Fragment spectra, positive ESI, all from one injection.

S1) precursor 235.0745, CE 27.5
# big peaks, 30-100%
191.0847 [C7H15N2O2S+ (CO2 lost)] / 179.1066 / 164.0377 [C5H10NO3S+ (C3H5NO lost)] / 149.0743 [C5H13N2OS+ (C3H2O3 lost)] / 147.0109 [C5H7O3S+ (C3H8N2O lost)] / 146.0271 [C5H8NO2S+ (C3H7NO2 lost)] / 120.0480 [C4H10NOS+] / 114.0552 [C5H8NO2+] / 103.0216 [C4H7OS+] / 102.0376 [C4H8NS+] / 87.0082 [C3H3O3+] / 78.0379 [C2H8NS+] / 72.0451 [C3H6NO+] / 61.0115 [C2H5S+] / 57.0707 [C4H9+]
# mid-size peaks, 10-30%
235.0766 [C8H15N2O4S+ precursor] / 132.0477 [C5H10NOS+] / 114.0378 [C5H8NS+]
Interpretation: C8H15N2O4S+; most likely C8H14N2O4S as [M+H]+. No structure assigned. Estimated probability 0.89.
Chance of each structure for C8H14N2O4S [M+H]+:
- NCCC(=O)NCCSC(=O)CC(=O)O (in silico), p=13%
- other, p=87%

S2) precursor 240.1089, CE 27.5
# big peaks, 30-100%
240.1087 [C9H14N5O3+ precursor] / 136.0617 [C5H6N5+]
# mid-size peaks, 10-30%
119.0190
# small peaks, 0-10%
217.0190 / 175.0088 / 161.0295 / 146.0498 / 133.0344 / 131.0187 / 125.0264 / 116.9860 / 85.0289 [C4H5O2+] / 84.0814 [C5H10N+] / 73.0291 [C3H5O2+] / 69.0342 [C4H5O+] / 61.0292 [C2H5O2+] / 57.0343 [C3H5O+] / 56.9656
Interpretation: C9H14N5O3+; most likely C9H13N5O3 as [M+H]+. No structure assigned. Estimated probability 0.82.

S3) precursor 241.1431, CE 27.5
# big peaks, 30-100%
227.1274 [C12H19O4+ (CH2 lost)] / 208.0726 / 163.1119 [C11H15O+ (C2H6O3 lost)] / 95.0860 [C7H11+] / 93.0704 [C7H9+] / 57.0343 [C3H5O+]
# mid-size peaks, 10-30%
193.0496 / 185.0809 [C9H13O4+ (C4H8 lost)] / 145.1013 [C11H13+ (C2H8O4 lost)] / 135.1169 [C10H15+] / 121.1016 [C9H13+] / 107.0857 [C8H11+] / 83.0860 [C6H11+] / 81.0705 [C6H9+] / 79.0549 [C6H7+] / 69.0707 [C5H9+] / 67.0550 [C5H7+] / 55.0551 [C4H7+]
Interpretation: C13H21O4+; most likely C13H20O4 as [M+H]+. No structure assigned. Estimated probability 0.71.

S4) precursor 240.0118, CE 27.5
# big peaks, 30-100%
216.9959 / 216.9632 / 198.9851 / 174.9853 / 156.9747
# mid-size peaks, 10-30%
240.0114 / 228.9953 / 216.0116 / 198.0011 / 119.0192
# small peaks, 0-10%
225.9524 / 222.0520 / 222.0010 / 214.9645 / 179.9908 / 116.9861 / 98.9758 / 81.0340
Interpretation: Reads as inorganic or metal-containing ion. Estimated probability 0.80.

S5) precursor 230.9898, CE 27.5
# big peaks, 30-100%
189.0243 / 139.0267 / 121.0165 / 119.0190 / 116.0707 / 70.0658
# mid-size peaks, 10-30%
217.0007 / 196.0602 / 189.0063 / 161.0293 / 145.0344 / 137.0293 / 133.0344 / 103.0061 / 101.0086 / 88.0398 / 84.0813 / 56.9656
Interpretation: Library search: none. No formula scored well.

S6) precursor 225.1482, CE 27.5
# big peaks, 30-100%
183.1378 [C11H19O2+ (C2H2O lost)] / 107.0858 [C8H11+] / 99.0444 [C5H7O2+] / 71.0498 [C4H7O+]
# mid-size peaks, 10-30%
225.1477 [C13H21O3+ precursor] / 207.1380 [C13H19O2+ (H2O lost)] / 167.1066 [C10H15O2+ (C3H6O lost)] / 165.1272 [C11H17O+ (C2H4O2 lost)] / 123.1169 [C9H15+] / 123.0805 [C8H11O+] / 121.1012 [C9H13+] / 109.0651 [C7H9O+] / 97.0651 [C6H9O+] / 95.0859 [C7H11+] / 81.0705 [C6H9+]
# small peaks, 0-10%
147.1167 [C11H15+ (C2H6O3 lost)] / 125.0962 [C8H13O+] / 83.0861 [C6H11+]
Interpretation: C13H21O3+; most likely C13H20O3 as [M+H]+. No structure assigned. Estimated probability 0.83.

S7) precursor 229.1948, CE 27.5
# big peaks, 30-100%
229.1949 [C17H25+ precursor] / 183.1167 / 168.0933 / 159.1167 [C12H15+ (C5H10 lost)] / 145.1011 [C11H13+ (C6H12 lost)] / 143.0854 [C11H11+ (C6H14 lost)] / 131.0855 [C10H11+ (C7H14 lost)] / 117.0701 [C9H9+] / 109.1014 [C8H13+] / 105.0702 [C8H9+] / 91.0547 [C7H7+] / 67.0550 [C5H7+]
# mid-size peaks, 10-30%
173.1325 [C13H17+ (C4H8 lost)] / 155.0854 / 129.0699 [C10H9+] / 119.0857 [C9H11+] / 93.0704 [C7H9+] / 81.0704 [C6H9+]
Interpretation: Composition C17H25+; not identified further. Estimated probability 1.00.

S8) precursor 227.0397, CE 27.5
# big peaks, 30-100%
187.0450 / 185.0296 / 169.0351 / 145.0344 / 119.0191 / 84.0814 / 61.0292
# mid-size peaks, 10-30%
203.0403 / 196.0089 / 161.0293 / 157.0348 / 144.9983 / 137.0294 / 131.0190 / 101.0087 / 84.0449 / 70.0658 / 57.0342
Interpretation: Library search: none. No formula scored well. Mass differences fit C2H2O to 185.0296.

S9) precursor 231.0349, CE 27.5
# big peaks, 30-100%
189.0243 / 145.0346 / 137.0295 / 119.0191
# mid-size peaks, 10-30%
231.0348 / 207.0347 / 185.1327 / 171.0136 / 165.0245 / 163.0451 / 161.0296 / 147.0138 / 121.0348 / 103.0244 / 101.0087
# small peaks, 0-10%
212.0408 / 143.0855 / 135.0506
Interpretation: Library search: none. No formula scored well. Mass differences fit C2H2O to 189.0243, C2H4O2 to 171.0136, C3H2O3 to 145.0346.

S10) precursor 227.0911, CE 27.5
# big peaks, 30-100%
181.0494 [C9H9O4+ (C2H6O lost)] / 155.0701 [C8H11O3+ (C3H4O2 lost)] / 140.0466 [C7H8O3+•] / 73.0291 [C3H5O2+]
# mid-size peaks, 10-30%
227.0896 [C11H15O5+ precursor] / 209.0807 [C11H13O4+ (H2O lost)] / 167.0703 [C9H11O3+ (C2H4O2 lost)] / 123.0441 [C7H7O2+] / 100.1125
# small peaks, 0-10%
171.0660 [C8H11O4+ (C3H4O lost)] / 95.0495 [C6H7O+] / 86.0970 / 85.0290 [C4H5O2+] / 79.0548 [C6H7+] / 67.0550 [C5H7+] / 65.0393 [C5H5+] / 55.0551 [C4H7+] / 55.0186 [C3H3O+]
Interpretation: Tentatively COc1cc(C(=O)CCO)cc(OC)c1O (C11H14O5, [M+H]+). Class: Organooxygen compounds. Estimated probability 0.67.
Chance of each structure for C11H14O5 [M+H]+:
- COc1cc(C(=O)CCO)cc(OC)c1O, p=67%
- other, p=33%

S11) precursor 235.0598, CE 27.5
# big peaks, 30-100%
235.0599 [C12H11O5+ precursor] / 220.0365 [C11H8O5+•] / 192.0415 [C10H8O4+•]
# mid-size peaks, 10-30%
205.0492 [C11H9O4+ (CH2O lost)] / 205.0131 / 179.1064 / 177.0544 [C10H9O3+ (C2H2O2 lost)] / 177.0185 [C9H5O4+ (C3H6O lost)] / 134.0362 [C8H6O2+•] / 91.0547 [C7H7+] / 57.0707
# small peaks, 0-10%
190.0260 / 162.0312 / 149.0597 [C9H9O2+ (C3H2O3 lost)] / 149.0235 [C8H5O3+ (C4H6O2 lost)] / 121.0650 [C8H9O+] / 121.0285 [C7H5O2+] / 93.0704
Interpretation: C12H11O5+; most likely C12H10O5 as [M+H]+. No structure assigned. Estimated probability 0.80.

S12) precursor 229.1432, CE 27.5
# big peaks, 30-100%
183.1168 / 168.0934 / 155.0854 / 143.0855 [C11H11+ (CH10O4 lost)] / 105.0702 [C8H9+] / 67.0550 [C5H7+]
# mid-size peaks, 10-30%
229.1437 [C12H21O4+ precursor] / 201.1272 / 157.1012 [C12H13+ (H8O4 lost)] / 147.1168 [C11H15+ (CH6O4 lost)] / 142.0778 [C11H10+•] / 131.0856 [C10H11+ (C2H10O4 lost)] / 129.0700 [C10H9+] / 128.0621 [C10H8+•] / 119.0858 [C9H11+] / 109.1015 [C8H13+] / 91.0547 [C7H7+] / 81.0705 [C6H9+]
Interpretation: C12H21O4+; most likely C12H20O4 as [M+H]+. No structure assigned. Estimated probability 0.81.

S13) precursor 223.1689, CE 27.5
# big peaks, 30-100%
223.1684 [C14H23O2+ precursor] / 151.1116 [C10H15O+ (C4H8O lost)] / 123.1169 [C9H15+] / 99.0444 [C5H7O2+] / 81.0704 [C6H9+]
# mid-size peaks, 10-30%
205.1585 [C14H21O+ (H2O lost)] / 149.0233 / 121.1013 [C9H13+] / 109.1016 [C8H13+] / 107.0857 [C8H11+] / 95.0859 [C7H11+] / 93.0701 [C7H9+] / 71.0498 [C4H7O+] / 67.0549 [C5H7+]
# small peaks, 0-10%
105.0701 [C8H9+] / 95.0497 [C6H7O+] / 79.0549 [C6H7+] / 69.0706 [C5H9+]
Interpretation: C14H23O2+; most likely C14H22O2 as [M+H]+. No structure assigned. Estimated probability 0.84.
Chance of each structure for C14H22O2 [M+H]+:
- 2-methyl-1-(2,6,6-trimethylcyclohexen-1-yl)butane-1,3-dione, CC(=O)C(C)C(=O)C1=C(C)CCCC1(C)C, p=30%
- 1-(2,6,6-trimethylcyclohex-2-en-1-yl)pentane-1,2-dione, CCCC(=O)C(=O)C1C(C)=CCCC1(C)C, p=6%
- other, p=64%

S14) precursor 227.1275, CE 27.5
# big peaks, 30-100%
209.1168 [C12H17O3+ (H2O lost)] / 191.1065 [C12H15O2+ (2 H2O lost)] / 167.1066 [C10H15O2+ (piece *C1CCC(=O)C1CC=CCCO)] / 149.0960 [C10H13O+ (C2H6O3 lost)] / 145.1012 [C11H13+ (CH6O4 lost)] / 131.0855 [C10H11+ (C2H8O4 lost)] / 121.1011 [C9H13+] / 107.0858 [C8H11+] / 93.0703 [C7H9+] / 85.0653 [C5H9O+ (piece *CC=CCCO)] / 79.0549 [C6H7+] / 67.0549 [C5H7+]
# mid-size peaks, 10-30%
227.1277 [C12H19O4+ precursor] / 163.1117 [C11H15O+ (CH2O2 + H2O lost)] / 105.0702 [C8H9+] / 100.1125 / 97.0652 [C6H9O+] / 91.0547 [C7H7+]
Interpretation: Likely 12-hydroxyjasmonic acid, O=C(O)CC1CCC(=O)C1CC=CCCO (C12H18O4, [M+H]+). Class: Fatty Acyls. Estimated probability 0.87.
Chance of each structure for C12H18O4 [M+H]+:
- 12-hydroxyjasmonic acid, O=C(O)CC1CCC(=O)C1CC=CCCO, p=87%
- 5-[2-(5-acetyloxolan-2-yl)ethyl]oxolan-2-one, CC(=O)C1CCC(CCC2CCC(=O)O2)O1, p=3%
- other, p=10%

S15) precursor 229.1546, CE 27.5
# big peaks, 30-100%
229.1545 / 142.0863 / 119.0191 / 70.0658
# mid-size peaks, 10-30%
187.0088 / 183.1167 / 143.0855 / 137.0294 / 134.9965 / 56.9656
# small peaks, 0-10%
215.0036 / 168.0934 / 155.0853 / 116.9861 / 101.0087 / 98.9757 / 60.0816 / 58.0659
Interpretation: Best ion formula, uncertain: C11H21N2O3+.

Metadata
Organism listed for the study: Oenanthe javanica
Mass spectrometer: Q Exactive
Title: Reference metabolome of Oenanthe javanica, several tissues, redundant spectra removed
